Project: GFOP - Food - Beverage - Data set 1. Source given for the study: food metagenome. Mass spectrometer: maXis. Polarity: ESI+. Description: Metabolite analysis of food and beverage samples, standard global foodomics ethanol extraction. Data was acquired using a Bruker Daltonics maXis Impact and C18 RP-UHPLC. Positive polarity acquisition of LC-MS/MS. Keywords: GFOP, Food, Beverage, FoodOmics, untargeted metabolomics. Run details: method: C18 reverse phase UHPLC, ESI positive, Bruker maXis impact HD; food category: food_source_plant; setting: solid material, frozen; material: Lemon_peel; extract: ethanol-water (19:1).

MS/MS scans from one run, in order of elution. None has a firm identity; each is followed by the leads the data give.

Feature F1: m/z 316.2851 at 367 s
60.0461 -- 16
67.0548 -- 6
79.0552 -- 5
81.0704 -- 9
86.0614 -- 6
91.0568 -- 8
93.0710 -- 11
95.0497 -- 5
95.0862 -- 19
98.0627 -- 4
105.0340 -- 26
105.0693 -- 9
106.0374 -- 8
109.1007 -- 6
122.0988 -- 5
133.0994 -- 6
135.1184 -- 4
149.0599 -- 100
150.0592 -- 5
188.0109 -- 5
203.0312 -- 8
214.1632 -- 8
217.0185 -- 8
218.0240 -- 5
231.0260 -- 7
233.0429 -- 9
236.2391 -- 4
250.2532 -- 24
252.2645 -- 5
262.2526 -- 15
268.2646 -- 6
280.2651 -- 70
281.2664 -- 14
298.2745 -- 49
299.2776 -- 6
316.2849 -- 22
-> Ion C18H38NO3+, likely [M+H]+ of C18H37NO3; structure open.

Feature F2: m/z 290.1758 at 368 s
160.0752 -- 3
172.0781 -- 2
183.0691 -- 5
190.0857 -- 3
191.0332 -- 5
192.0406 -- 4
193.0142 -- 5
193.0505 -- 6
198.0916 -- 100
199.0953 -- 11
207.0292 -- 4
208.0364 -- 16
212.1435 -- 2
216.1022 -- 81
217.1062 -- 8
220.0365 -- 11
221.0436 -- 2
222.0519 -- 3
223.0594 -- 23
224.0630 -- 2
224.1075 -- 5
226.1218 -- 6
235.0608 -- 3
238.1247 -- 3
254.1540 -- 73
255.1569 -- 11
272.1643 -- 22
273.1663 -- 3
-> The ion is C17H24NO3+. (p = 0.97).
Fragment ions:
  m/z 272.1643 C17H22NO2+ loss of H2O
  m/z 254.1540 C17H20NO+ loss of 2 H2O
  m/z 224.1075 C15H14NO+ loss of C2H10O2
  m/z 216.1022 C13H14NO2+ loss of C4H10O

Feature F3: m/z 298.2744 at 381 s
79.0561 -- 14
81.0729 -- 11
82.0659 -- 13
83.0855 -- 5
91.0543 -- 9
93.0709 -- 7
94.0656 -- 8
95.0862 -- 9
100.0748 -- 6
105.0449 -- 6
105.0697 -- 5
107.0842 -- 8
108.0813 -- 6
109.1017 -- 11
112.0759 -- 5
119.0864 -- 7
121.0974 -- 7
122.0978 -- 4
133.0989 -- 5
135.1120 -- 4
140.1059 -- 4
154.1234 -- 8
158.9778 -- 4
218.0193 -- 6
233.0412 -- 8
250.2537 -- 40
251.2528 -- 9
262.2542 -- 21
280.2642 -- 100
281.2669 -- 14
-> Ion C18H36NO2+, likely [M+H]+ of C18H35NO2; structure open. (p = 0.97).
Fragment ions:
  m/z 280.2642 C18H34NO+ loss of H2O
  m/z 262.2542 C18H32N+ loss of 2 H2O
  m/z 250.2537 C17H32N+ loss of CH4O2
  m/z 154.1234 C9H16NO+
  m/z 119.0864 C9H11+
  m/z 112.0759 C6H10NO+
  m/z 109.1017 C8H13+
  m/z 108.0813 C7H10N+
  m/z 105.0697 C8H9+
  m/z 95.0862 C7H11+
  m/z 94.0656 C6H8N+
  m/z 93.0709 C7H9+
  m/z 91.0543 C7H7+
  m/z 83.0855 C6H11+
  m/z 82.0659 C5H8N+

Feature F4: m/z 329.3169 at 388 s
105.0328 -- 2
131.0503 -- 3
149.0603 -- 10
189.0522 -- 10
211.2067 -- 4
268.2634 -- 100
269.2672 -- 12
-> [M+H]+ of C19H40N2O2; probably N,N-dimethyl-3-(tetradecanoylamino)propan-1-amine oxide, CCCCCCCCCCCCCC(=O)NCCC[N+](C)(C)[O-] or a near isomer. (p = 0.73).
Ranked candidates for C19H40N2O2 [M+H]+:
  N,N-dimethyl-3-(tetradecanoylamino)propan-1-amine oxide, CCCCCCCCCCCCCC(=O)NCCC[N+](C)(C)[O-]: 0.73
  not listed: 0.27
Fragment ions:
  m/z 268.2634 C17H34NO+ loss of C2H7NO

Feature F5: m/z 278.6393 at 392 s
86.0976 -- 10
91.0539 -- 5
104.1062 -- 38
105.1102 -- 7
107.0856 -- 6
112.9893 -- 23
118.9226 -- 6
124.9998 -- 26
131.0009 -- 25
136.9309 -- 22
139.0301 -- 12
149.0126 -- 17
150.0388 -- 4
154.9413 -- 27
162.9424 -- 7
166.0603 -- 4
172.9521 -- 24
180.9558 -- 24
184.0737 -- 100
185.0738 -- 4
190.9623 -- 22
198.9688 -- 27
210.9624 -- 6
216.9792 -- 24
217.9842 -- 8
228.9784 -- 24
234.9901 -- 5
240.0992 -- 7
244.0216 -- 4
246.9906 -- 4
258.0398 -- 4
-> No confident formula. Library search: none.

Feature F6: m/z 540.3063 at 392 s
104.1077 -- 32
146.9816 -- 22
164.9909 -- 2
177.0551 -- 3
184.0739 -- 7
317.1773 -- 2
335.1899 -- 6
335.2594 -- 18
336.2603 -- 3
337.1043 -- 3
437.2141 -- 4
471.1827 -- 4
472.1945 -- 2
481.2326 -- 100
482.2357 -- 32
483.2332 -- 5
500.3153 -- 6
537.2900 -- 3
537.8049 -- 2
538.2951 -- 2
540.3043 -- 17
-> Ion C26H48NNaO7P+, likely [M+Na]+ of C26H48NO7P; structure open. Likely class: Glycerophospholipids. (p = 0.94).
Fragment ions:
  m/z 540.3043 C26H48NNaO7P+ precursor
  m/z 500.3153 C26H47NO6P+ loss of HNaO
  m/z 481.2326 C23H39NaO7P+ loss of C3H9N
  m/z 335.2594 C21H35O3+
  m/z 146.9816 C2H5NaO4P+
  m/z 104.1077 C5H14NO+

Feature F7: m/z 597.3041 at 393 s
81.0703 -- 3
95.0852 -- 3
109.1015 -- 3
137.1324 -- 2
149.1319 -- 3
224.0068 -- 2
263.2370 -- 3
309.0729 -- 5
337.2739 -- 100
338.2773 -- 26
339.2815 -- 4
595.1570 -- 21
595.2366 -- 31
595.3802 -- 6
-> Tentatively the lipid LPI 18:2 (C27H49O12P, [M+H]+). (p = 0.61).
Fragment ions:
  m/z 337.2739 C21H37O3+
  m/z 309.0729 C11H18O8P+

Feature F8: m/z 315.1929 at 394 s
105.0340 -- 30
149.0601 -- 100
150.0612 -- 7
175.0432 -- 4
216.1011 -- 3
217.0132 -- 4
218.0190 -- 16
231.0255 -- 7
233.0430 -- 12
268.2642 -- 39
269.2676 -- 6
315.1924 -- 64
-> Tentative composition C18H28NaO3+. Another ion of the same compound would help confirm this. (p = 0.71).
Fragment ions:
  m/z 315.1924 C18H28NaO3+ precursor
  m/z 149.0601 C9H9O2+
  m/z 105.0340 C7H5O+

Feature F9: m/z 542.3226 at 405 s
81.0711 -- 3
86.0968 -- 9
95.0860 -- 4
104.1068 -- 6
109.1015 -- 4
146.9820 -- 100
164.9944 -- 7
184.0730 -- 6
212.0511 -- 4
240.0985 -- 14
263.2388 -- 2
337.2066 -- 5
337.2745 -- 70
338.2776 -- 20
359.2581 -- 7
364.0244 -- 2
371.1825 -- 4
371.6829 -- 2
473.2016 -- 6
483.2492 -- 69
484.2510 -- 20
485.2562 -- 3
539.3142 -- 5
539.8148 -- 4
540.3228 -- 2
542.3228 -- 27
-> Ion C26H50NNaO7P+, likely [M+Na]+ of C26H50NO7P; structure open. (p = 0.99).
Fragment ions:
  m/z 542.3228 C26H50NNaO7P+ precursor
  m/z 483.2492 C23H41NaO7P+ loss of C3H9N
  m/z 359.2581 C23H35O3+
  m/z 337.2745 C21H37O3+
  m/z 146.9820 C2H5NaO4P+
  m/z 109.1015 C8H13+
  m/z 104.1068 C5H14NO+
  m/z 95.0860 C7H11+
  m/z 86.0968 C5H12N+

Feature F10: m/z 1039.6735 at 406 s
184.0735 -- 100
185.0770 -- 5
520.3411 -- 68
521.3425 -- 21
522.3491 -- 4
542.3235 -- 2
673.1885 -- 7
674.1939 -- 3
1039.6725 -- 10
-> Tentative composition C52H101N2O14P2+. (p = 0.84).
Fragment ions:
  m/z 1039.6725 C52H101N2O14P2+ precursor
  m/z 184.0735 C5H15NO4P+

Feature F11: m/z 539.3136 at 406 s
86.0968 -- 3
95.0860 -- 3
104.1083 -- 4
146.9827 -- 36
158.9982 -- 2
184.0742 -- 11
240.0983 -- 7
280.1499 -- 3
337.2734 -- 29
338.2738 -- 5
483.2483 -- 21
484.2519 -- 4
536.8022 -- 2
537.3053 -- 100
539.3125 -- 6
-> Tentative composition C29H48O7P+. Another ion of the same compound would help confirm this.

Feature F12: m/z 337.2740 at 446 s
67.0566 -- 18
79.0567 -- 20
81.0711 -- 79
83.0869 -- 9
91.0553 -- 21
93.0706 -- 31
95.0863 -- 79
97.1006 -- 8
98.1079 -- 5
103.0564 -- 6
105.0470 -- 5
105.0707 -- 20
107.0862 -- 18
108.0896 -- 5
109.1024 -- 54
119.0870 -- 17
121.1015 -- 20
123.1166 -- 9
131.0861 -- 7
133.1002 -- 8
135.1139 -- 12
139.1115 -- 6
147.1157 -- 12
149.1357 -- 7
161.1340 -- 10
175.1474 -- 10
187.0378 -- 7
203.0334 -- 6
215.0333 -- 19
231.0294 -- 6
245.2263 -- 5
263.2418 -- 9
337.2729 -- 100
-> Tentative composition C21H37O3+. Possibly formed in the source.

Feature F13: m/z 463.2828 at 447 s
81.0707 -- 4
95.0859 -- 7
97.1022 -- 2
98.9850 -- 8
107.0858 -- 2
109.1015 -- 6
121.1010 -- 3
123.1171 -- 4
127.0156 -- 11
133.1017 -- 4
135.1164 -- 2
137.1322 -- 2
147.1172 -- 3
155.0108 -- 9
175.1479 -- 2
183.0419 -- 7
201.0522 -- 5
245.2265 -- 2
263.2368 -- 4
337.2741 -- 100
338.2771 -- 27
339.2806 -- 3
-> [M+H]+ of C23H43O7P; a weak lead is CCCCCC=CCC=CCCCCCCCC(=O)OCC(O)COP(=O)(O)OCC or something close to it. (p = 0.53).
Ranked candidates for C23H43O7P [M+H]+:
  CCCCCC=CCC=CCCCCCCCC(=O)OCC(O)COP(=O)(O)OCC: 0.41
  CCCCCC=CCC=CCCCCCCCC(=O)OC(CO)COP(=O)(O)OCC (in silico): 0.05
  not listed: 0.54
Fragment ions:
  m/z 337.2741 C21H37O3+
  m/z 263.2368 C18H31O+
  m/z 201.0522 C5H14O6P+
  m/z 183.0419 C5H12O5P+
  m/z 155.0108 C3H8O5P+
  m/z 127.0156 C2H8O4P+
  m/z 109.1015 C8H13+
  m/z 98.9850 H4O4P+
  m/z 95.0859 C7H11+
  m/z 81.0707 C6H9+

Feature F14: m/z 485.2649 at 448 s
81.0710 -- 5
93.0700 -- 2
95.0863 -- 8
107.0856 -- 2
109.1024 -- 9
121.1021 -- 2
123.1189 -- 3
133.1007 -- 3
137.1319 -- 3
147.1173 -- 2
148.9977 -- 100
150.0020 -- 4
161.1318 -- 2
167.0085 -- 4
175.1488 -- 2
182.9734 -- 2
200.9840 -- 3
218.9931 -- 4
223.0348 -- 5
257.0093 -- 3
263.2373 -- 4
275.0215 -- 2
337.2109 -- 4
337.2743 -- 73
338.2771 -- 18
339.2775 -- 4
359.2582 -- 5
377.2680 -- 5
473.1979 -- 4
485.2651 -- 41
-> [M+Na]+ of C23H43O7P; a weak lead is CCCCCC=CCC=CCCCCCCCC(=O)OCC(O)COP(=O)(O)OCC or something close to it. Likely class: Glycerophospholipids. (p = 0.52).
Ranked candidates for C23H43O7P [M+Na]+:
  CCCCCC=CCC=CCCCCCCCC(=O)OCC(O)COP(=O)(O)OCC: 0.35
  CCCCCC=CCC=CCCCCCCCC(=O)OCC(O)COP(=O)(OC)OC (in silico): 0.07
  not listed: 0.58
Fragment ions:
  m/z 485.2651 C23H43NaO7P+ precursor
  m/z 337.2743 C21H37O3+
  m/z 223.0348 C5H13NaO6P+
  m/z 148.9977 C2H7NaO4P+
  m/z 95.0863 C7H11+

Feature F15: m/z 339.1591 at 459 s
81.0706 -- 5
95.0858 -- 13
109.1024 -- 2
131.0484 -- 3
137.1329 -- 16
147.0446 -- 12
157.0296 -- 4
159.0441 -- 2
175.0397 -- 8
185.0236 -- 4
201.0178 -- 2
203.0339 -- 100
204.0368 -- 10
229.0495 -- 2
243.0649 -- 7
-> [M+H]+ of C21H22O4; probably 8-geranyloxypsoralen, CC(C)=CCCC(C)=CCOc1c2occc2cc2ccc(=O)oc12 or a near isomer. (p = 0.71).
Ranked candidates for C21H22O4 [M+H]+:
  8-geranyloxypsoralen, CC(C)=CCCC(C)=CCOc1c2occc2cc2ccc(=O)oc12: 0.26
  CC1=C(COc2c3occc3cc3ccc(=O)oc23)CC(C)(C)CC1: 0.08
  not listed: 0.66
Fragment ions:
  m/z 243.0649 C14H11O4+ loss of C7H12
  m/z 203.0339 C11H7O4+
  m/z 175.0397 C10H7O3+
  m/z 147.0446 C9H7O2+
  m/z 137.1329 C10H17+
  m/z 95.0858 C7H11+
  m/z 81.0706 C6H9+

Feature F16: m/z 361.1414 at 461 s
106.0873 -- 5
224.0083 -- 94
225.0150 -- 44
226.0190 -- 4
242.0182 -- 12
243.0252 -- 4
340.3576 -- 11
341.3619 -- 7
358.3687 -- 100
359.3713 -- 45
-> The ion is C21H22NaO4+. This scan alone may not settle the call. Much of the strong signal is not assigned to this ion.
